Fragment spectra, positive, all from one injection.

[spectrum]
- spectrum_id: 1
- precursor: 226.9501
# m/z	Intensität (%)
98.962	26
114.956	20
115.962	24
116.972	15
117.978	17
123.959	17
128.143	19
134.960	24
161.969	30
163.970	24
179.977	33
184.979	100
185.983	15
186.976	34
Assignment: Likely inorganic or metal-containing ion. A better scan would help confirm this. RT 597 s.

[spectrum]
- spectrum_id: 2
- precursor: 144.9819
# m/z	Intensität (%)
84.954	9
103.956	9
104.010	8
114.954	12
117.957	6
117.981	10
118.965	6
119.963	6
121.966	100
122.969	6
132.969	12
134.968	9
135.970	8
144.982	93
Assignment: Tentative composition C5H2N2NaS+. A better scan would help confirm this. Much of the strong signal is not assigned to this ion. RT 599 s.

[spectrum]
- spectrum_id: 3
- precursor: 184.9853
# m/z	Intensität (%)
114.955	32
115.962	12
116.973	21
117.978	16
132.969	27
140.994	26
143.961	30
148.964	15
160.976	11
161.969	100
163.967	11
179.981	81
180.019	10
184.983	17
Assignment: Likely inorganic or metal-containing ion. RT 599 s.

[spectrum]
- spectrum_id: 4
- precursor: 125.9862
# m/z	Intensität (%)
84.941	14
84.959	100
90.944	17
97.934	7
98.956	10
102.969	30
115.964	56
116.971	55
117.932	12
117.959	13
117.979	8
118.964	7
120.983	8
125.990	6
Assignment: Likely inorganic or metal-containing ion. RT 599 s.

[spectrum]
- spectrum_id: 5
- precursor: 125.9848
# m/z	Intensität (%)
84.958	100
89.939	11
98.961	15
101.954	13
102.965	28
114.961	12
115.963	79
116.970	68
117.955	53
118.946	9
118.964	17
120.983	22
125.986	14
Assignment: Likely inorganic or metal-containing ion. RT 601 s.

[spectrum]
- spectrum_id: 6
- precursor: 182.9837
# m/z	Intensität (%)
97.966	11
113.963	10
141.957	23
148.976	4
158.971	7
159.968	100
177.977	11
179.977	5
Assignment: Likely inorganic or metal-containing ion. RT 600 s.

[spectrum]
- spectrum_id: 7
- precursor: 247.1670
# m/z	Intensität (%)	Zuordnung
118.943	7
124.087	100	C6H10N3+
136.959	8
145.928	4
153.962	7
181.979	5
183.153	6
189.113	16	C10H13N4+ (C2H6N2 lost)
199.932	6
199.975	7
210.098	5
226.894	4
233.119	5
247.164	51	C12H19N6+ precursor
Assignment: Tentative composition C12H19N6+. A better scan would help confirm this. RT 599 s.

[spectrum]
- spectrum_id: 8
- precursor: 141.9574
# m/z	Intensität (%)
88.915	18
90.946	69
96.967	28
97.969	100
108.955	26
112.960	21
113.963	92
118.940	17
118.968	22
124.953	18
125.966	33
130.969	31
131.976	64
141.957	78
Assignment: Likely inorganic or metal-containing ion. A better scan would help confirm this. RT 600 s.

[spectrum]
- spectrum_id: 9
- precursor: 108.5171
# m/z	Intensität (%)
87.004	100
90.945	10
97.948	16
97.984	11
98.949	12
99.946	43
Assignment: Likely inorganic or metal-containing ion. RT 600 s.

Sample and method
Organism: Staphylococcus epidermidis
Instrument: maXis
Preparation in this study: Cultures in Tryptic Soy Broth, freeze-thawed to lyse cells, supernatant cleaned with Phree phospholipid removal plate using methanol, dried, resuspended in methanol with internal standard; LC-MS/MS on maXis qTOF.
Medium: Tryptic Soy Broth
Material: bacterial culture supernatant extract
Setting: healthy human skin isolate
Extract: methanol
Data set: Staphylococcus healthy skin isolates
